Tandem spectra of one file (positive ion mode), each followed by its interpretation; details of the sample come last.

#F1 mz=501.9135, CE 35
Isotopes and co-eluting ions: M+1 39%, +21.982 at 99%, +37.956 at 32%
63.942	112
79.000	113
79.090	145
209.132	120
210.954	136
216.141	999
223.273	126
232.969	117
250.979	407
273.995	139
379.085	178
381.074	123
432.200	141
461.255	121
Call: Likely inorganic or metal-containing ion. A better scan would help confirm this. Observed at 951 s.

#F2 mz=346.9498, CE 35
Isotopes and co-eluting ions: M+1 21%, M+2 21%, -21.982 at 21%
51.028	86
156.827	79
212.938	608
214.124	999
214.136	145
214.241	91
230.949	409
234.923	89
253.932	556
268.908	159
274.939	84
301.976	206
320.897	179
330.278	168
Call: Likely inorganic or metal-containing ion. Observed at 964 s.

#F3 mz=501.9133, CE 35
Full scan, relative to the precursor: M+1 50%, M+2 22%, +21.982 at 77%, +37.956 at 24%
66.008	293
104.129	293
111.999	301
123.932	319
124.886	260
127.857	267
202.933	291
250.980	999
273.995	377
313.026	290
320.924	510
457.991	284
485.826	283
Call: Likely inorganic or metal-containing ion. A better scan would help confirm this. Observed at 859 s.

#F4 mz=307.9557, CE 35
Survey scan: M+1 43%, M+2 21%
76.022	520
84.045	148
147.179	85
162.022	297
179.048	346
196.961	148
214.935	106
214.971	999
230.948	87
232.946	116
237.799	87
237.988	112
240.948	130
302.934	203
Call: Likely inorganic or metal-containing ion. A better scan would help confirm this. Observed at 952 s.

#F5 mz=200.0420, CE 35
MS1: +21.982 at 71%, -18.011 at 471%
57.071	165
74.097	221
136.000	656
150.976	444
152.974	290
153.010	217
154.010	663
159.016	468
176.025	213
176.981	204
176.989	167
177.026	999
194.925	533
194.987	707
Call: No annotation. Observed at 938 s.

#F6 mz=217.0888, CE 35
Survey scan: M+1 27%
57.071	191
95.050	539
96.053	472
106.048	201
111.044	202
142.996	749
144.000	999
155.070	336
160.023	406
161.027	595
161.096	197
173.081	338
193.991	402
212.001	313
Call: Neutral losses: C4H8 to 161.027. By mass alone: 111.044 C6H7O2+, 95.050 C6H7O+. Observed at 809 s.

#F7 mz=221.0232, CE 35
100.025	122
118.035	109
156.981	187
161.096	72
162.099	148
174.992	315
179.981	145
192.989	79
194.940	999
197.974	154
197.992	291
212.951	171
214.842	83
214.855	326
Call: Likely inorganic or metal-containing ion. A better scan would help confirm this. The spectrum may be mixed. Observed at 928 s.

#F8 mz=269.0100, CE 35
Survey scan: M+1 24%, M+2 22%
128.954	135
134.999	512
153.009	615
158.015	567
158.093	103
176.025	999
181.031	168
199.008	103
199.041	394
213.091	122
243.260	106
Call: Likely metal adduct ion. Observed at 865 s.

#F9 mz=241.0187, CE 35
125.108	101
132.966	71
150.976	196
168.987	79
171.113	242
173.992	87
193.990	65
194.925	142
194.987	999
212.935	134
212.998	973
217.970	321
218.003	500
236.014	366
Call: No annotation. The spectrum may be mixed. Observed at 935 s.

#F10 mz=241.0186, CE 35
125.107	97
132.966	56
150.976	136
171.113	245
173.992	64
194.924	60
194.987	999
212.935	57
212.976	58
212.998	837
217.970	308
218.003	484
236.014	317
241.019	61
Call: Not annotated. The spectrum may be mixed. Observed at 967 s.

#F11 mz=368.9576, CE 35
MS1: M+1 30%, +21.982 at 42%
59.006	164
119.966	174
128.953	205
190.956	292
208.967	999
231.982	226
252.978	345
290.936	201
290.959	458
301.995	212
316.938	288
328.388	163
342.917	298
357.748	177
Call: Likely inorganic or metal-containing ion. Observed at 828 s.

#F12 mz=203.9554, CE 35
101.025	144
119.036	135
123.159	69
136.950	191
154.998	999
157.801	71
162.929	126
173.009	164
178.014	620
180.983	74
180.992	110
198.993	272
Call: Unassigned. Observed at 997 s.

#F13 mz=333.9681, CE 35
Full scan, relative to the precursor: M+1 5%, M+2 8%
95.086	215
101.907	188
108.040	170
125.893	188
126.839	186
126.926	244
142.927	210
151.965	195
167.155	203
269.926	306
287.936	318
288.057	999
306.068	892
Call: By mass alone: 95.086 C7H11+. Observed at 886 s.

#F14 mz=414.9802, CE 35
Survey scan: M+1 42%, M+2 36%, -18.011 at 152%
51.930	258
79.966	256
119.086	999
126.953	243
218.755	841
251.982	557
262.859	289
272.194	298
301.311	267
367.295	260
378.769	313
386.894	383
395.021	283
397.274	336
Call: By mass alone: 119.086 C9H11+. Observed at 941 s.

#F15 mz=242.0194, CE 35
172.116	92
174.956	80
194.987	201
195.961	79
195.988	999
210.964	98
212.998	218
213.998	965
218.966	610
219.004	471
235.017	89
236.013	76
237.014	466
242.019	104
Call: No annotation. Observed at 802 s.

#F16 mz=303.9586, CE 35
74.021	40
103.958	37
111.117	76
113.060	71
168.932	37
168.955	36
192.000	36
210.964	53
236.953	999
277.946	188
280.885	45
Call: Likely inorganic or metal-containing ion. Observed at 949 s.

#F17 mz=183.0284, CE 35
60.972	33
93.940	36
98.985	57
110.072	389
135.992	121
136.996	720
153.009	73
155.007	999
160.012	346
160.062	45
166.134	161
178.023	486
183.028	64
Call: Not annotated. The spectrum may be mixed. Observed at 902 s.

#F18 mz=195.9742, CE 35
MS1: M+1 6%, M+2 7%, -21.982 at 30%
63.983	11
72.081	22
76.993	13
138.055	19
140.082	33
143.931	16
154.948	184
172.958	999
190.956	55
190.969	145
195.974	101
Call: Likely inorganic or metal-containing ion. Observed at 934 s.

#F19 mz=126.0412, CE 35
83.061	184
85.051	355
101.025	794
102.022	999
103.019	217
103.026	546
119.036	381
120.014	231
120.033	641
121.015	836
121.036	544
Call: Unassigned. The spectrum may be mixed. Observed at 975 s.

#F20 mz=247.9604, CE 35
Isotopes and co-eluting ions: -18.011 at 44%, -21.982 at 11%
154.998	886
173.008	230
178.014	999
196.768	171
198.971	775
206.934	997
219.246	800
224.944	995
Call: Likely inorganic or metal-containing ion. A better scan would help confirm this. Observed at 995 s.

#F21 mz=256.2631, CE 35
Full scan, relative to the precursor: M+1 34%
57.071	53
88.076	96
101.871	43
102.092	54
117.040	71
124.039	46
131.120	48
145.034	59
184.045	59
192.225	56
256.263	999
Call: C16H34NO+; most likely C16H33NO as [M+H]+. No structure assigned. Observed at 905 s.

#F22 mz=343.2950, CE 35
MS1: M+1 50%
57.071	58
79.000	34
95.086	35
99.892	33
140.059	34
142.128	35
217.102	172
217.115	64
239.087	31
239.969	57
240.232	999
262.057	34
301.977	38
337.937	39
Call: No annotation. Observed at 905 s.

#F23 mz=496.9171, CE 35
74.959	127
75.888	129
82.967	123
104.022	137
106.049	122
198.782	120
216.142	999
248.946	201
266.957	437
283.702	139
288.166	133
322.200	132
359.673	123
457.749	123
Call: Likely inorganic or metal-containing ion. A better scan would help confirm this. Observed at 929 s.

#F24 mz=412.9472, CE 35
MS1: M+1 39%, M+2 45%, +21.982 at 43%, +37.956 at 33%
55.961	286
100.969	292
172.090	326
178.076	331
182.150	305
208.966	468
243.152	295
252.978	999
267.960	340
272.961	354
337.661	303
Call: Likely inorganic or metal-containing ion. Observed at 943 s.

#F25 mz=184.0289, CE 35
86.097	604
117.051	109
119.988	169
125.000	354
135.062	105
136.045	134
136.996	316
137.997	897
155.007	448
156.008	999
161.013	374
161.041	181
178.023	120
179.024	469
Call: Likely iron adduct ion: FeC6H12N2O+. The spectrum may be mixed. Observed at 831 s.

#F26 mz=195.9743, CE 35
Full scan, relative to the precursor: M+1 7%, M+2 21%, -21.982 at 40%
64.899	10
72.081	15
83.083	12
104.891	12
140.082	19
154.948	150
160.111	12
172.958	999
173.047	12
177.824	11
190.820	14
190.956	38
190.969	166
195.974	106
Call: Likely inorganic or metal-containing ion. Observed at 966 s.

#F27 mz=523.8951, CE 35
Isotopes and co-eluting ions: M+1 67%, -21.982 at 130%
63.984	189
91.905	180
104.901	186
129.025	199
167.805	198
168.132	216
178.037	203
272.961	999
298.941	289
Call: Likely inorganic or metal-containing ion. Observed at 863 s.

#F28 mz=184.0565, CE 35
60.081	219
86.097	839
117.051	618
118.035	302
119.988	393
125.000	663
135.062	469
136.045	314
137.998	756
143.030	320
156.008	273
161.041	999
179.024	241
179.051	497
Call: No annotation. The spectrum may be mixed. Observed at 899 s.

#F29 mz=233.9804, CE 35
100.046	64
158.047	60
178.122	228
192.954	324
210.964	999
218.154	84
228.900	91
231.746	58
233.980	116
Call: Likely inorganic or metal-containing ion. The spectrum may be mixed. Observed at 922 s.

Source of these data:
Acquired on: Q Exactive
Treatment: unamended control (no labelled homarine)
Time: 0 hours
Setting: Puget Sound seawater, 8 m depth, summer
Material: marine particulate matter on filter
Latitude and longitude as deposited: 48.15 N, 123.01 W
Method: HILIC positive mode DDA
Dataset: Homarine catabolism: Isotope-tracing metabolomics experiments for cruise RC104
